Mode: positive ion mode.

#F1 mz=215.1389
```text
[58.066, 26] <C3H8N+ (loss of C7H11NO3)>
[70.066, 100] <C4H8N+ (loss of C6H11NO3)>
[84.045, 3]
[169.097, 4]
[215.139, 11] <C10H19N2O3+ precursor>
```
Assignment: [M+H]+ of C10H18N2O3; probably H-Pro-Val-OH, CC(C)C(NC(=O)C1CCCN1)C(=O)O or a near isomer. Class: Carboxylic acids and derivatives. Elutes at 71 s.
Possible structures for C10H18N2O3 [M+H]+ (probability): 70% H-Pro-Val-OH, CC(C)C(NC(=O)C1CCCN1)C(=O)O; 30% other

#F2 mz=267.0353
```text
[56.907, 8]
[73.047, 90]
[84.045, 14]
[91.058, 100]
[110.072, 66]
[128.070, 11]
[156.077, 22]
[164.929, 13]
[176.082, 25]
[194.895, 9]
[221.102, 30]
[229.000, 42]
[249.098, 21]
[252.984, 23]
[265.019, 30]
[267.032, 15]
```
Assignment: Not annotated. Elutes at 60 s.

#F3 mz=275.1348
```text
[60.056, 18]
[70.066, 75] <C4H8N+>
[71.050, 12] <C4H7O+>
[72.081, 8] <C4H10N+>
[88.076, 6] <C4H10NO+ (loss of C6H9N3O4)>
[95.061, 16] <C5H7N2+ (loss of C5H12N2O5)>
[97.076, 6] <C5H9N2+ (loss of C5H10N2O5)>
[100.040, 15] <C4H6NO2+ (loss of C6H13N3O3)>
[101.024, 8] <C4H5O3+ (loss of C6H14N4O2)>
[112.087, 42] <C5H10N3+ (loss of C5H9NO5)>
[113.071, 7] <C5H9N2O+ (loss of C5H10N2O4)>
[114.103, 4] <C5H12N3+ (loss of C5H7NO5)>
[115.087, 19] <C5H11N2O+ (loss of C5H8N2O4)>
[116.071, 32] <C5H10NO2+ (loss of C5H9N3O3)>
[118.050, 11] <C4H8NO3+ (loss of C6H11N3O2)>
[125.071, 4] <C6H9N2O+ (loss of C4H10N2O4)>
[130.097, 9] <C5H12N3O+ (loss of C5H7NO4)>
[140.082, 18] <C6H10N3O+ (loss of C4H9NO4)>
[152.071, 13] <C8H10NO2+ (loss of C2H9N3O3)>
[154.086, 4] <C8H12NO2+ (loss of C2H7N3O3)>
[157.108, 3]
[158.092, 19] <C6H12N3O2+ (loss of C4H7NO3)>
[170.081, 3]
[172.097, 3]
[175.119, 69] <C6H15N4O2+ (loss of C4H4O3)>
[194.092, 6] <C9H12N3O2+ (loss of CH7NO3)>
[197.092, 17] <C9H13N2O3+ (loss of CH6N2O2)>
[198.076, 18] <C9H12NO4+ (loss of CH7N3O)>
[212.103, 11] <C9H14N3O3+ (loss of CH5NO2)>
[215.102, 6] <C9H15N2O4+ (loss of CH4N2O)>
[216.087, 23] <C9H14NO5+ (loss of CH5N3)>
[222.087, 12] <C10H12N3O3+ (loss of 2 H2O + NH3)>
[240.098, 18] <C10H14N3O4+ (loss of H2O + NH3)>
[257.125, 3] <C10H17N4O4+ (loss of H2O)>
[258.108, 5] <C10H16N3O5+ (loss of NH3)>
[275.135, 100] <C10H19N4O5+ precursor>
```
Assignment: [M+H]+ of C10H18N4O5; a weak lead is 5-carbamimidamido-2-(3-carboxypropanoylamino)pentanoic acid, NC(N)=NCCCC(NC(=O)CCC(=O)O)C(=O)O or something close to it. Class: Carboxylic acids and derivatives. Elutes at 70 s.
Possible structures for C10H18N4O5 [M+H]+ (probability): 12% 5-carbamimidamido-2-(3-carboxypropanoylamino)pentanoic acid, NC(N)=NCCCC(NC(=O)CCC(=O)O)C(=O)O; 88% other

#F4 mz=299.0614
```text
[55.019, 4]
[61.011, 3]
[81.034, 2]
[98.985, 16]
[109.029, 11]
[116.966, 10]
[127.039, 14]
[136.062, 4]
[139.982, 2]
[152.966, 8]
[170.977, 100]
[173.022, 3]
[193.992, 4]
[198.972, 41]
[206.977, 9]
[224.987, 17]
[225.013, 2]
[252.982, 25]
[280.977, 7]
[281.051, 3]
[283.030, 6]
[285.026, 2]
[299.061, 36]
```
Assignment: No annotation. Elutes at 75 s.

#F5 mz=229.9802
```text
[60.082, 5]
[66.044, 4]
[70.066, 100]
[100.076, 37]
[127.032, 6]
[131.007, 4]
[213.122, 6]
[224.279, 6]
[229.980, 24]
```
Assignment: Unassigned. Elutes at 56 s.

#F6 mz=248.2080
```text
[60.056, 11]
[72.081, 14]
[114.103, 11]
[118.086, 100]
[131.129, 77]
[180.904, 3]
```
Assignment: Ranked ion formulas (unconfirmed): C10H26N5O2+ (score 0.67, explains 81%). The first would be C10H25N5O2 as [M+H]+. Under C10H26N5O2+: main product ions: 131.129 C5H15N4+, 118.086 C5H12NO2+, 114.103 C5H12N3+, 72.081 C4H10N+. Elutes at 56 s.

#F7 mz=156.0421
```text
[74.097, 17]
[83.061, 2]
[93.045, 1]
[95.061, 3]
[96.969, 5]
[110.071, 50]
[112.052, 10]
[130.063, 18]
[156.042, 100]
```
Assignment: Losses from the precursor: CO2 to 112.052. Elutes at 56 s.

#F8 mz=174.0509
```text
[59.061, 15] <C2H7N2+ (loss of C3HNO4)>
[60.056, 2]
[70.066, 19] <C4H8N+ (loss of CN2O4)>
[71.050, 3]
[85.040, 100] <C3H5N2O+ (loss of C2H3NO3)>
[114.055, 64]
[115.039, 5]
[128.107, 4]
[131.045, 56] <C4H7N2O3+ (loss of HNCO)>
[132.081, 6]
[159.104, 3]
```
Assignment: C5H8N3O4+; most likely C5H7N3O4 as [M+H]+. No structure assigned. Elutes at 63 s.
Possible structures for C5H7N3O4 [M+H]+ (probability): 20% NC(=O)N1C(=O)NCC1C(=O)O (in silico); 80% other

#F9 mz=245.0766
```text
[70.066, 4] <C4H8N+ (loss of C5H5NO6)>
[74.024, 10] <C2H4NO2+ (loss of C7H9NO4)>
[80.050, 2]
[84.045, 100] <C4H6NO+ (loss of C5H7NO5)>
[88.040, 29] <C3H6NO2+ (loss of C6H7NO4)>
[114.037, 3]
[116.034, 17] <C4H6NO3+ (loss of C5H7NO3)>
[125.035, 5] <C5H5N2O2+ (loss of C4H8O4)>
[134.045, 71] <C4H8NO4+ (loss of C5H5NO2)>
[139.050, 4] <C6H7N2O2+ (loss of C3H6O4)>
[142.032, 36]
[155.045, 3]
[155.081, 2]
[167.045, 2]
[170.027, 6]
[181.061, 12] <C8H9N2O3+ (loss of CH2O2 + H2O)>
[182.045, 5] <C8H8NO4+ (loss of CH5NO2)>
[191.045, 4]
[199.071, 4]
[209.056, 4]
[227.066, 4] <C9H11N2O5+ (loss of H2O)>
[245.080, 3]
```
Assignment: [M+H]+ of C9H12N2O6; a weak lead is PyroGlu-Asp, O=C(O)CC(NC(=O)C1CCC(=O)N1)C(=O)O or something close to it. Elutes at 71 s.
Possible structures for C9H12N2O6 [M+H]+ (probability): 65% PyroGlu-Asp, O=C(O)CC(NC(=O)C1CCC(=O)N1)C(=O)O; 35% other

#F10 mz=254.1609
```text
[70.066, 3]
[98.060, 3]
[125.071, 4] <C6H9N2O+ (loss of C5H11N3O)>
[167.118, 11] <C9H15N2O+ (loss of C2H5N3O)>
[194.129, 15] <C10H16N3O+ (loss of CH4N2O)>
[195.113, 100] <C10H15N2O2+ (loss of CH5N3)>
[237.134, 4]
[254.161, 50] <C11H20N5O2+ precursor>
```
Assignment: [M+H]+ of C11H19N5O2; a weak lead is Verpacamide A, NC(N)=NCCCC1NC(=O)C2CCCN2C1=O or something close to it. Class: Carboxylic acids and derivatives. Elutes at 71 s.
Possible structures for C11H19N5O2 [M+H]+ (probability): 60% Verpacamide A, NC(N)=NCCCC1NC(=O)C2CCCN2C1=O; 40% other

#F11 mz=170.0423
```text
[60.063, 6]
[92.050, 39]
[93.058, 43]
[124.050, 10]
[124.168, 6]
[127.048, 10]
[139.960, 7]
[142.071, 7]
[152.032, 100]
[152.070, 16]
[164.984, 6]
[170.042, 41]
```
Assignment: [M+Na]+ of C5H9NO4, probably glutamic acid, NC(CCC(=O)O)C(=O)O. Elutes at 58 s.

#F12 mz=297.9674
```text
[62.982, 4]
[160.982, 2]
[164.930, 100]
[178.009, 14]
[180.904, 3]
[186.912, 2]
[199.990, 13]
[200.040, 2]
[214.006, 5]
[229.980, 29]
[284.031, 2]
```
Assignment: Likely salt cluster ion: C6H8NO6Na3K+. Elutes at 56 s.

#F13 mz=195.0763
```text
[70.066, 5] <C4H8N+ (loss of C5H3NO3)>
[125.071, 100] <C6H9N2O+ (loss of C3H2O2)>
[153.066, 18] <C7H9N2O2+ (loss of C2H2O)>
[195.076, 36] <C9H11N2O3+ precursor>
```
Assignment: [M+H-H2O]+ of C9H12N2O4; a weak lead is O=C(O)CC1NC(=O)C2CCCN2C1=O or something close to it. Elutes at 74 s.
Possible structures for C9H12N2O4 [M+H-H2O]+ (probability): 60% O=C(O)CC1NC(=O)C2CCCN2C1=O; 40% other

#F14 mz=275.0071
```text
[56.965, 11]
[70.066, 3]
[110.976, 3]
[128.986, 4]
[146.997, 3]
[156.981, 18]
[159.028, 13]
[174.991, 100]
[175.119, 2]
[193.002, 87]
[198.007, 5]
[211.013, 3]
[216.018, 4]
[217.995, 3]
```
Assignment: Reads as metal adduct ion. A better scan would help confirm this. Elutes at 76 s.

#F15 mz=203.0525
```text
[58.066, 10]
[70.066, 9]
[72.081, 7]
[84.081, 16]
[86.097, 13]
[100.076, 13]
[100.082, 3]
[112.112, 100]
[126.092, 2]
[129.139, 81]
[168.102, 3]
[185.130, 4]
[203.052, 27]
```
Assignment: Not annotated. Elutes at 60 s.

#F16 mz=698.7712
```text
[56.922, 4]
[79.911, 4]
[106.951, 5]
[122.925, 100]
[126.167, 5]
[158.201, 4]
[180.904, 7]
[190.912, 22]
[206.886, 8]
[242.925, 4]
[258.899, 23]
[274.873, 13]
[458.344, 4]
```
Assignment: Reads as inorganic or metal-containing ion. Elutes at 55 s.

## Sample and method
Organism or sample type: Escherichia coli
Instrument: Q Exactive HF
Preparation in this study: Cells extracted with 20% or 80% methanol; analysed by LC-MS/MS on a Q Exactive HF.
Study design: Untargeted metabolomics of methanol extracts from Synechococcus elongatus and Escherichia coli, comparing wild type with a cutA deletion mutant. Extractions used 20% and 80% methanol, with medium controls, blanks and a pooled QC.
This injection: extract: 20% methanol; genotype: cutA knockout; strain: BW25113
Title: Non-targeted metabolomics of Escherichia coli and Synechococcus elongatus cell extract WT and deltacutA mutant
